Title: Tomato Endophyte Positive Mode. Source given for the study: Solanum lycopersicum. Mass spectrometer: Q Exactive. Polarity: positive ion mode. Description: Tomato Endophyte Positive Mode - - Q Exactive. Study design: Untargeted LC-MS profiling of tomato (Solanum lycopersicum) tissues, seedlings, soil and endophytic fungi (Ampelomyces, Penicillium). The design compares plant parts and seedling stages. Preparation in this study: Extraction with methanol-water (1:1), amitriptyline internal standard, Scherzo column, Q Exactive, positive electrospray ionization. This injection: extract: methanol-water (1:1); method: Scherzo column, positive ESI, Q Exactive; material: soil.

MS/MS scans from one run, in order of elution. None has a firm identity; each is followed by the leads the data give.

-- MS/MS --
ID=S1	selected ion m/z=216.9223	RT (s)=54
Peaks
m/z 84.9599 (I 100) <CH3Cl2+>
m/z 86.9560 (I 3)
m/z 86.9640 (I 2)
m/z 102.9704 (I 10)
m/z 114.9555 (I 2)
m/z 120.9809 (I 2)
m/z 132.9661 (I 6)
m/z 150.9769 (I 2)
m/z 158.9281 (I 2)
m/z 160.9228 (I 3)
m/z 160.9610 (I 5)
m/z 176.9386 (I 2)
m/z 178.9335 (I 3)
m/z 178.9716 (I 3)
m/z 188.9559 (I 8)
m/z 206.9315 (I 1)
m/z 206.9667 (I 9)
Annotation: Best ion formula, uncertain: C5H4Cl3O3+.

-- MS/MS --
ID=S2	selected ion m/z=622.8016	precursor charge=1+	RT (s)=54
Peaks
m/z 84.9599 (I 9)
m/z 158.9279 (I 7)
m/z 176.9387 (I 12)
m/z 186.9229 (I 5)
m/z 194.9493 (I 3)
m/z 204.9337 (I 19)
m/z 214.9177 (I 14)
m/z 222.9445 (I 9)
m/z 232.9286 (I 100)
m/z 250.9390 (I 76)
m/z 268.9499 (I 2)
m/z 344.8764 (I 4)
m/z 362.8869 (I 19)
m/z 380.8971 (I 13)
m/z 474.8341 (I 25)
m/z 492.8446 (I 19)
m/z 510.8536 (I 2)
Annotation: Reads as inorganic or metal-containing ion.

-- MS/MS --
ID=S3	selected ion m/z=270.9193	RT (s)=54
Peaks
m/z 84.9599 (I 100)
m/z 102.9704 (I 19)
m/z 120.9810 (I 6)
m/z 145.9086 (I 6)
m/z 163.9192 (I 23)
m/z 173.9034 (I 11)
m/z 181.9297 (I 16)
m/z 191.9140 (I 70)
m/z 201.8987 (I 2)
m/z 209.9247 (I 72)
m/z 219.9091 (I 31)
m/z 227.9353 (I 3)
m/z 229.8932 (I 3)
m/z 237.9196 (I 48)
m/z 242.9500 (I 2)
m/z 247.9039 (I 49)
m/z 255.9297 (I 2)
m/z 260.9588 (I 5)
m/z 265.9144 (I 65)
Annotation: Reads as inorganic or metal-containing ion.

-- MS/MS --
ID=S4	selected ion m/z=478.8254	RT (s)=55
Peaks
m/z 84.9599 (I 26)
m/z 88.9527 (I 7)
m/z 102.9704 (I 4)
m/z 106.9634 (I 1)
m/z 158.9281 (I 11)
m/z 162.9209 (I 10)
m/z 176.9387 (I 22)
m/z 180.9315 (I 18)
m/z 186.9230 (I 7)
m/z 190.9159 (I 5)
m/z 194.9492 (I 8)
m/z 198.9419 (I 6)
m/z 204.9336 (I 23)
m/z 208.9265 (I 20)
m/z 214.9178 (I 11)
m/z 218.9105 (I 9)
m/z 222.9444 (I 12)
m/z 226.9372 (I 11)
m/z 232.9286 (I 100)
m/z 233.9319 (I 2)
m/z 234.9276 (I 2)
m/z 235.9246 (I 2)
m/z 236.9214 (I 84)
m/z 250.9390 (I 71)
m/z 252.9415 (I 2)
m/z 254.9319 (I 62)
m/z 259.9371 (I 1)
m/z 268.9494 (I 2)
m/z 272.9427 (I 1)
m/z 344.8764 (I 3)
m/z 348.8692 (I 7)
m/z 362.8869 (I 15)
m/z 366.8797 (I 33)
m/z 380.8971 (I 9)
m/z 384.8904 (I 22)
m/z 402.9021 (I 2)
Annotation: Reads as inorganic or metal-containing ion.

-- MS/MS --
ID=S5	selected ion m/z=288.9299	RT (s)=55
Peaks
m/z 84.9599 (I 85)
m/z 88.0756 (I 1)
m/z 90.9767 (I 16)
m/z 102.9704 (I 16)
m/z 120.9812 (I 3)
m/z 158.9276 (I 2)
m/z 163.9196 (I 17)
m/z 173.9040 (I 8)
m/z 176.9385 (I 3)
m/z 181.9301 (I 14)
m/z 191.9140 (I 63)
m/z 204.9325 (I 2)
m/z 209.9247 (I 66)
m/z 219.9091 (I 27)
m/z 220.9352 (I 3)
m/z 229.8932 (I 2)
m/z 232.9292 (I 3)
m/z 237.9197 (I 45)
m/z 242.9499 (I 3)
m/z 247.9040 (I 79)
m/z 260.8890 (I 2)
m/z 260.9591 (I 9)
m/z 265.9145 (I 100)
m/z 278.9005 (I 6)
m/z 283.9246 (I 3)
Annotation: Reads as inorganic or metal-containing ion.

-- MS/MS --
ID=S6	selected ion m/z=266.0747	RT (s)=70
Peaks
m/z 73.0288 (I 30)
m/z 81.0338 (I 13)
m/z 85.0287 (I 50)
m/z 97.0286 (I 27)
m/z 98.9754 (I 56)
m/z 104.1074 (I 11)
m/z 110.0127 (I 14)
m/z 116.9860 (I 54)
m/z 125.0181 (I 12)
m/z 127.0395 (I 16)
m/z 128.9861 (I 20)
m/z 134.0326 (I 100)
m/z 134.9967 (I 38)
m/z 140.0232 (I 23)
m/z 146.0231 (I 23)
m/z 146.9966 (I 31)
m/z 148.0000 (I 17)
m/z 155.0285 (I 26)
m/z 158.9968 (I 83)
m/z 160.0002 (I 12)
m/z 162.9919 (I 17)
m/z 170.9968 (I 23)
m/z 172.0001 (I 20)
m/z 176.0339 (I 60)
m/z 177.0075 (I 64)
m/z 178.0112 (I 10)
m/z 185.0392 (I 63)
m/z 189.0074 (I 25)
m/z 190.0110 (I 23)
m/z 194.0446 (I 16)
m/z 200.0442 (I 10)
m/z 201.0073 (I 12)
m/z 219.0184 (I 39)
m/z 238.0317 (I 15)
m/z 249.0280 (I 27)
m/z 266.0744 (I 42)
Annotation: Best ion formula, uncertain: C9H13N3NaO5+.

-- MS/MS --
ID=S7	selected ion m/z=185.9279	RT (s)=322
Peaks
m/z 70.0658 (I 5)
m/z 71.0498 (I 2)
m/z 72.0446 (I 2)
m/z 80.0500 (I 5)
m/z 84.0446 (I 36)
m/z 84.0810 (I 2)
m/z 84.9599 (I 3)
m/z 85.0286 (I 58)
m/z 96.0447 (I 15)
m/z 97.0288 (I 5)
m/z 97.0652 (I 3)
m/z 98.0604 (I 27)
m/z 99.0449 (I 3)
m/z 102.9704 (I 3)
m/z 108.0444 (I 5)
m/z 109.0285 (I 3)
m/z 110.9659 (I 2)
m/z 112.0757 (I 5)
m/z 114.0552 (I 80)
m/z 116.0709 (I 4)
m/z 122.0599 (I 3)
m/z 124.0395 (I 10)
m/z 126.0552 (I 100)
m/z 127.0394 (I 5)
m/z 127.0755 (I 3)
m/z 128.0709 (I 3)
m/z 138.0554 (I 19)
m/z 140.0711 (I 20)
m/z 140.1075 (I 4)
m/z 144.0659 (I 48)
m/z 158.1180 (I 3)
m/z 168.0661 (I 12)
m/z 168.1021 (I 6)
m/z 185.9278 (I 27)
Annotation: No confident formula. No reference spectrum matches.

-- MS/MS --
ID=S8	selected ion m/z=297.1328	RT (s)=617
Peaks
m/z 71.0859 (I 1)
m/z 79.0546 (I 4)
m/z 81.0339 (I 1)
m/z 81.0702 (I 5) <C6H9+>
m/z 82.0655 (I 2)
m/z 83.0495 (I 3)
m/z 83.0858 (I 4)
m/z 91.0545 (I 1)
m/z 93.0700 (I 3)
m/z 95.0857 (I 5) <C7H11+>
m/z 96.0809 (I 1)
m/z 97.1015 (I 2)
m/z 105.0701 (I 6) <C8H9+>
m/z 107.0857 (I 4)
m/z 109.1015 (I 2)
m/z 111.0443 (I 1)
m/z 121.1013 (I 2)
m/z 123.0806 (I 5) <C8H11O+>
m/z 129.0551 (I 1)
m/z 133.0651 (I 100) <C9H9O+>
m/z 135.1174 (I 1)
m/z 151.0756 (I 2)
m/z 266.2843 (I 5)
m/z 267.2872 (I 3)
m/z 278.2843 (I 5)
m/z 279.1225 (I 1)
m/z 279.2896 (I 2)
m/z 297.1311 (I 4) <C15H21O6+ precursor>
Annotation: C15H21O6+; most likely C15H20O6 as [M+H]+. No structure assigned.

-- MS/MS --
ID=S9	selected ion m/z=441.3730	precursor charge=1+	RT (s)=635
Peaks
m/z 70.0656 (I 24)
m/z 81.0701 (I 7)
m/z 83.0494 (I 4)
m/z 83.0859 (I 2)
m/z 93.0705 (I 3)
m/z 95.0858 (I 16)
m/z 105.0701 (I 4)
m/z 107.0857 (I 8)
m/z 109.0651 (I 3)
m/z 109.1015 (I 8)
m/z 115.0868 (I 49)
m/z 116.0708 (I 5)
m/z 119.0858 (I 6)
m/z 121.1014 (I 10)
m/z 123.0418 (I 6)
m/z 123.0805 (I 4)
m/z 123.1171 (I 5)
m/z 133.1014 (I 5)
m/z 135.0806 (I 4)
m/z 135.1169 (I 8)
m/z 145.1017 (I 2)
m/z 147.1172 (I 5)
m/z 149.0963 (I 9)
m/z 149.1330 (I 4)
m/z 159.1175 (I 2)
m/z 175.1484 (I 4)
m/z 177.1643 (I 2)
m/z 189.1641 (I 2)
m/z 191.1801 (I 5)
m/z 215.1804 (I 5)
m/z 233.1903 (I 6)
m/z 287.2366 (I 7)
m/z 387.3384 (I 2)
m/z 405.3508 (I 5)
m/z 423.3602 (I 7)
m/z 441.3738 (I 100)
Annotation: Fragments with one fitting formula: 149.1330 C11H17+, 147.1172 C11H15+, 135.1169 C10H15+, 133.1014 C10H13+, 123.1171 C9H15+, 121.1014 C9H13+, 119.0858 C9H11+, 116.0708 C5H10NO2+, 115.0868 C5H11N2O+, 109.1015 C8H13+, 107.0857 C8H11+, 105.0701 C8H9+, 95.0858 C7H11+, 93.0705 C7H9+, 81.0701 C6H9+, 70.0656 C4H8N+. Possible markers: 70.0656 (proline immonium). No confident formula. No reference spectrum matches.

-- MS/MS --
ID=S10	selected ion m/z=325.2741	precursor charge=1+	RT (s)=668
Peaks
m/z 71.0497 (I 10) <C4H7O+>
m/z 79.0546 (I 20) <C6H7+>
m/z 81.0702 (I 95) <C6H9+>
m/z 83.0495 (I 6) <C5H7O+>
m/z 83.0859 (I 17) <C6H11+>
m/z 85.0650 (I 10) <C5H9O+>
m/z 91.0544 (I 14) <C7H7+>
m/z 93.0701 (I 27) <C7H9+>
m/z 95.0858 (I 100) <C7H11+>
m/z 97.0649 (I 11) <C6H9O+>
m/z 97.1015 (I 14) <C7H13+>
m/z 105.0699 (I 13) <C8H9+>
m/z 107.0858 (I 22) <C8H11+>
m/z 109.0650 (I 7) <C7H9O+>
m/z 109.1015 (I 45) <C8H13+>
m/z 111.0807 (I 7) <C7H11O+>
m/z 119.0859 (I 14) <C9H11+>
m/z 121.1015 (I 38) <C9H13+>
m/z 123.0806 (I 10) <C8H11O+>
m/z 123.1171 (I 26) <C9H15+>
m/z 125.0965 (I 7) <C8H13O+>
m/z 131.0857 (I 14) <C10H11+>
m/z 133.1015 (I 14) <C10H13+>
m/z 135.1171 (I 22) <C10H15+>
m/z 137.0966 (I 6) <C9H13O+>
m/z 137.1328 (I 11) <C10H17+>
m/z 145.1015 (I 8) <C11H13+>
m/z 147.1171 (I 15) <C11H15+>
m/z 149.1328 (I 12) <C11H17+>
m/z 151.1123 (I 7) <C10H15O+>
m/z 161.1328 (I 19) <C12H17+>
m/z 165.1280 (I 7) <C11H17O+>
m/z 173.1325 (I 7) <C13H17+>
m/z 243.2114 (I 12) <C18H27+ loss of C2H10O3>
m/z 261.2217 (I 26) <C18H29O+ loss of C2H8O2>
m/z 279.2323 (I 35) <C18H31O2+ loss of C2H6O>
Annotation: C20H37O3+; most likely C20H36O3 as [M+H]+. No structure assigned.

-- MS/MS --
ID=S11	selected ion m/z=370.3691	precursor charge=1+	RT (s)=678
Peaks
m/z 71.0496 (I 3)
m/z 71.0862 (I 2)
m/z 79.0546 (I 3)
m/z 81.0703 (I 26) <C6H9+>
m/z 83.0858 (I 13) <C6H11+>
m/z 85.1018 (I 3)
m/z 93.0701 (I 12) <C7H9+>
m/z 95.0492 (I 2)
m/z 95.0858 (I 26) <C7H11+>
m/z 97.1015 (I 13) <C7H13+>
m/z 105.0704 (I 2)
m/z 107.0858 (I 9) <C8H11+>
m/z 109.1014 (I 12) <C8H13+>
m/z 114.8445 (I 2)
m/z 121.1013 (I 10) <C9H13+>
m/z 123.0420 (I 3)
m/z 123.1171 (I 8) <C9H15+>
m/z 135.1172 (I 4) <C10H15+>
m/z 299.0572 (I 2)
m/z 322.3468 (I 4) <C22H44N+ loss of CH4O2>
m/z 327.0523 (I 4)
m/z 334.3490 (I 10) <C23H44N+ loss of 2 H2O>
m/z 350.1419 (I 2)
m/z 352.3581 (I 100) <C23H46NO+ loss of H2O>
m/z 370.3687 (I 40) <C23H48NO2+ precursor>
Annotation: Tentatively 3-hydroxyoctadecanoyl amylamine, CCCCCCCCCCCCCCCC(O)CC(=O)NCCCCC or a related isomer (C23H47NO2, [M+H]+).

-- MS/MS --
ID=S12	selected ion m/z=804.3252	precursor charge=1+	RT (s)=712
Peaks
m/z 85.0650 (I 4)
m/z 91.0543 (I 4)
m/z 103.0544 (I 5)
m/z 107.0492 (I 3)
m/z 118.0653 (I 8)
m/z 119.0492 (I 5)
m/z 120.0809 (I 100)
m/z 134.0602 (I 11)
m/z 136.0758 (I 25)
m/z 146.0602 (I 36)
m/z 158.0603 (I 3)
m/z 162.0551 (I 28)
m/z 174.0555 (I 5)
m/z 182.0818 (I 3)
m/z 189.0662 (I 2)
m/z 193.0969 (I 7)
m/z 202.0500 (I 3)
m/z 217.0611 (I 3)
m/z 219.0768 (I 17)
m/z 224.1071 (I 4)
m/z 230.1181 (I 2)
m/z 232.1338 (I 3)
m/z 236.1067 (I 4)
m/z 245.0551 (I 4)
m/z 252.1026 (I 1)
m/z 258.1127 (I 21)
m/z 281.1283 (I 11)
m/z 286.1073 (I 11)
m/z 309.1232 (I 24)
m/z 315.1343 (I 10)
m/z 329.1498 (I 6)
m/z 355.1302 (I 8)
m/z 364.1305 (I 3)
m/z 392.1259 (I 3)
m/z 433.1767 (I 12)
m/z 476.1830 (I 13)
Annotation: Fragments with one fitting formula: 120.0809 C8H10N+, 118.0653 C8H8N+, 103.0544 C8H7+. Possible markers: 120.0809 (phenylalanine immonium). No confident formula. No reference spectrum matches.

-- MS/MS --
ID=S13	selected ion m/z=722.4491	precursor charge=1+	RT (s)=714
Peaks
m/z 79.0546 (I 18) <C6H7+>
m/z 81.0701 (I 23) <C6H9+>
m/z 83.0858 (I 12) <C6H11+>
m/z 85.1015 (I 28) <C6H13+>
m/z 91.0545 (I 10) <C7H7+>
m/z 93.0702 (I 19) <C7H9+>
m/z 95.0856 (I 32) <C7H11+>
m/z 97.0650 (I 14) <C6H9O+>
m/z 105.0699 (I 15) <C8H9+>
m/z 107.0492 (I 27) <C7H7O+>
m/z 107.0858 (I 12) <C8H11+>
m/z 108.0810 (I 16) <C7H10N+>
m/z 109.0654 (I 20) <C7H9O+>
m/z 111.0803 (I 12) <C7H11O+>
m/z 113.0601 (I 25) <C6H9O2+>
m/z 113.0963 (I 27) <C7H13O+>
m/z 117.0699 (I 17) <C9H9+>
m/z 123.0807 (I 10) <C8H11O+>
m/z 131.0858 (I 11) <C10H11+>
m/z 133.1015 (I 21) <C10H13+>
m/z 135.0807 (I 21) <C9H11O+>
m/z 145.0647 (I 16) <C10H9O+>
m/z 145.1014 (I 46) <C11H13+>
m/z 151.1484 (I 12) <C11H19+>
m/z 162.1281 (I 16) <C11H16N+>
m/z 169.1586 (I 40) <C11H21O+>
m/z 171.1170 (I 14) <C13H15+>
m/z 189.1267 (I 23) <C13H17O+>
m/z 195.1745 (I 15) <C13H23O+>
m/z 199.1118 (I 13) <C14H15O+>
m/z 217.1229 (I 33) <C14H17O2+>
m/z 252.1597 (I 14) <C14H22NO3+>
m/z 290.2478 (I 100) <C19H32NO+>
m/z 447.3462 (I 12) <C28H47O4+>
m/z 524.3751 (I 29) <C33H50NO4+>
m/z 542.3825 (I 18)
Annotation: Best ion formula, uncertain: C39H64NO11+.

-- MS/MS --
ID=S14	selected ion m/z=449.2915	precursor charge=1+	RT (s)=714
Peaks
m/z 71.0860 (I 2)
m/z 79.0546 (I 2)
m/z 81.0702 (I 5) <C6H9+>
m/z 83.0857 (I 6) <C6H11+ (piece *C1CCCCC1)>
m/z 85.1015 (I 1)
m/z 95.0856 (I 2)
m/z 97.1012 (I 1)
m/z 98.9845 (I 4)
m/z 100.1122 (I 27) <C6H14N+ (piece *NC1CCCCC1)>
m/z 105.0704 (I 2)
m/z 106.0653 (I 100) <C7H8N+>
m/z 107.0856 (I 1)
m/z 109.1013 (I 4) <C8H13+>
m/z 123.0428 (I 1)
m/z 123.0809 (I 1)
m/z 123.1169 (I 1)
m/z 131.0854 (I 1)
m/z 132.0446 (I 23) <C8H6NO+>
m/z 137.0001 (I 7)
m/z 137.0956 (I 1)
m/z 149.0714 (I 6) <C8H9N2O+>
m/z 149.1325 (I 1)
m/z 151.1108 (I 1)
m/z 155.0105 (I 8)
m/z 199.1229 (I 4) <C13H15N2+>
m/z 225.1022 (I 4) <C14H13N2O+>
m/z 242.1289 (I 7) <C14H16N3O+>
m/z 268.1085 (I 2)
m/z 313.2736 (I 4)
m/z 324.2073 (I 66) <C20H26N3O+ (piece *Nc1ccc(Cc2ccc(NC(=O)NC3CCCCC3)cc2)cc1)>
m/z 350.1868 (I 10) <C21H24N3O2+ (piece *C(=O)Nc1ccc(Cc2ccc(NC(=O)NC3CCCCC3)cc2)cc1)>
m/z 351.2537 (I 1)
m/z 367.2146 (I 6) <C21H27N4O2+ (piece *NC(=O)Nc1ccc(Cc2ccc(NC(=O)NC3CCCCC3)cc2)cc1)>
m/z 369.2968 (I 13)
m/z 447.3460 (I 1)
m/z 449.2917 (I 12) <C27H37N4O2+ precursor>
Annotation: [M+H]+ of C27H36N4O2, probably O=C(Nc1ccc(Cc2ccc(NC(=O)NC3CCCCC3)cc2)cc1)NC1CCCCC1.
Chance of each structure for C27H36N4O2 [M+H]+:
O=C(Nc1ccc(Cc2ccc(NC(=O)NC3CCCCC3)cc2)cc1)NC1CCCCC1: 72%
other: 28%

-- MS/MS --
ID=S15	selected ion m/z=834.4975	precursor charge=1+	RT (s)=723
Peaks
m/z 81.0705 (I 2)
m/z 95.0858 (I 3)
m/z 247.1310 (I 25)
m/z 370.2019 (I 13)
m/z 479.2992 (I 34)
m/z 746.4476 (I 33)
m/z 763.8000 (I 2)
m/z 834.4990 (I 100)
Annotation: Fragments with one fitting formula: 95.0858 C7H11+, 81.0705 C6H9+. No confident formula. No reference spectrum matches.
